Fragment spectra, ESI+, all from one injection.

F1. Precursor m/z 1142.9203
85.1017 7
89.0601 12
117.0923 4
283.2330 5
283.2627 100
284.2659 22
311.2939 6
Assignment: Small ions: 89.0601 C4H9O2+, 85.1017 C6H13+. Formula: undetermined. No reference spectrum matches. tR 7.2 min.

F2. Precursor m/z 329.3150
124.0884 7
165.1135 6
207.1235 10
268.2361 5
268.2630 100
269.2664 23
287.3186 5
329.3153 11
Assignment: Tentatively N,N-dimethyl-3-(tetradecanoylamino)propan-1-amine oxide, CCCCCCCCCCCCCC(=O)NCCC[N+](C)(C)[O-] or a related isomer (C19H40N2O2, [M+H]+). Confidence 0.56. tR 7.4 min.
Peak formulas, by exact mass: m/z 329.3153 C19H41N2O2+ precursor; m/z 268.2630 C17H34NO+
Possible structures for C19H40N2O2 [M+H]+ (probability): N,N-dimethyl-3-(tetradecanoylamino)propan-1-amine oxide, CCCCCCCCCCCCCC(=O)NCCC[N+](C)(C)[O-] (56%); something else (44%)

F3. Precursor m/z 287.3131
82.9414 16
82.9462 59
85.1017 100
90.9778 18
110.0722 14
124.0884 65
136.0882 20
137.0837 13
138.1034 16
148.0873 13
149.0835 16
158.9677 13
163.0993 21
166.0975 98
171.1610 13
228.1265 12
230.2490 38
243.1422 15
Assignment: Small ions: 85.1017 C6H13+. Formula: undetermined. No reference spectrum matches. tR 7.5 min.

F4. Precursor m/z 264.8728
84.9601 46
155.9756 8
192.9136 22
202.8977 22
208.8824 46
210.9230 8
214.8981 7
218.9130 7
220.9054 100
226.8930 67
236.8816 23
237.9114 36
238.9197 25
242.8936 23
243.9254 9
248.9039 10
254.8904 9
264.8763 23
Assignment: Reads as inorganic or metal-containing ion. Confidence 0.80. tR 7.9 min.

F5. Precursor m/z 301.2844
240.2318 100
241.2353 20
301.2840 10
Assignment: [M+H]+ of C17H36N2O2; probably lauramidopropyl dimethylamine oxide, CCCCCCCCCCCC(=O)NCCC[N+](C)(C)[O-] or a near isomer. Likely class: Fatty Acyls. Confidence 0.76. tR 7.1 min.
Peak formulas, by exact mass: m/z 301.2840 C17H37N2O2+ precursor; m/z 240.2318 C15H30NO+
Possible structures for C17H36N2O2 [M+H]+ (probability): lauramidopropyl dimethylamine oxide, CCCCCCCCCCCC(=O)NCCC[N+](C)(C)[O-] (76%); something else (24%)

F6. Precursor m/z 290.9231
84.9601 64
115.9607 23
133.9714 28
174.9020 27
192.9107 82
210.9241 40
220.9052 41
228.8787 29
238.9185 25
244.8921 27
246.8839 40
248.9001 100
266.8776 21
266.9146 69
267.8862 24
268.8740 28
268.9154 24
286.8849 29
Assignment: Reads as inorganic or metal-containing ion. Confidence 0.80. tR 8.0 min.

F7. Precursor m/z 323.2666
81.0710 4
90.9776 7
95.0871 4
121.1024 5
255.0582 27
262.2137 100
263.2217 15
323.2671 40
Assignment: [M+Na]+ of C17H36N2O2; probably lauramidopropyl dimethylamine oxide, CCCCCCCCCCCC(=O)NCCC[N+](C)(C)[O-] or a near isomer. Likely class: Fatty Acyls. Another ion of the same compound would help confirm this. Confidence 0.71. tR 7.4 min.
Peak formulas, by exact mass: m/z 323.2671 C17H36N2NaO2+ precursor; m/z 262.2137 C15H29NNaO+

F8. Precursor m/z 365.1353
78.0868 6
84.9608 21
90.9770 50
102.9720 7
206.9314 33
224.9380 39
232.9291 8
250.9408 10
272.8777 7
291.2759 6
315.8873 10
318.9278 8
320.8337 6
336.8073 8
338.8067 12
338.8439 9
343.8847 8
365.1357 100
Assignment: Tentative composition C20H22NaO5+. Another ion of the same compound would help confirm this. Much of the strong signal is not assigned to this ion. tR 8.0 min.

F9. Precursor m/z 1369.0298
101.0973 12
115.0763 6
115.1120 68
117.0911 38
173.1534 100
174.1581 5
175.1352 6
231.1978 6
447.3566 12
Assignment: Small ions: 173.1534 C10H21O2+, 117.0911 C6H13O2+, 115.1120 C7H15O+. Formula: undetermined. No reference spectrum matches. tR 7.1 min.

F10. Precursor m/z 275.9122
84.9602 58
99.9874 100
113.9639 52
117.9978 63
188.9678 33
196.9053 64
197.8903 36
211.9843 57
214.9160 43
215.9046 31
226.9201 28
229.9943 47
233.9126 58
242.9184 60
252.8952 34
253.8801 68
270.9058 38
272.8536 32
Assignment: Reads as inorganic or metal-containing ion. Confidence 0.80. tR 7.9 min.

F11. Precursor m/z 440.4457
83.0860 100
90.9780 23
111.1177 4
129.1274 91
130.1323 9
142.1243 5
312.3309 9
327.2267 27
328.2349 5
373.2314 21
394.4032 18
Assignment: Ranked ion formulas (unconfirmed): C28H58NO2+, score 0.57. The first would be C28H57NO2 as [M+H]+. Under C28H58NO2+: fragments: 394.4032 C26H52NO+, 129.1274 C8H17O+, 111.1177 C8H15+, 83.0860 C6H11+. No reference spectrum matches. tR 7.3 min.

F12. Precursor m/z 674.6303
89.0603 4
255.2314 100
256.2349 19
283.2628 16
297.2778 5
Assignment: Ranked ion formulas (unconfirmed): C40H84NO6+, score 0.25. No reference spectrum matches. tR 7.3 min.

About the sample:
Source: Homo sapiens
MS platform: Q Exactive
Preparation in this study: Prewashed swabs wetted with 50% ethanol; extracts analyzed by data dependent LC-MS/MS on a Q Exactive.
Material: skin and surface swab
Extract: 50% ethanol swab
Study: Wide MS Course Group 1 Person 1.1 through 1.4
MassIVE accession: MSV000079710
